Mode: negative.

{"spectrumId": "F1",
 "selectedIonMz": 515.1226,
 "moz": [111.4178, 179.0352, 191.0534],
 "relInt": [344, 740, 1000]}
Composition C25H23O12-; not identified further. This scan alone may not settle the call. Elutes at 10.8 min. Energy setting: 30.

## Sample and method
Source: Ipomoea batatas
Instrument: Shimadzu LCMS-9030
Study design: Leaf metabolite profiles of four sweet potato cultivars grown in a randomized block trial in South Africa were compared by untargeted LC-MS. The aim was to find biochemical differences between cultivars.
This injection: strain: Atacama; method: reversed-phase C18, negative mode, Shimadzu LCMS-9030 qTOF; material: leaves; extract: 80% methanol; chromatography: Reversed phase; Shim pack Velox C18 (100 x 2.1 mm, 2.7 um)
Study: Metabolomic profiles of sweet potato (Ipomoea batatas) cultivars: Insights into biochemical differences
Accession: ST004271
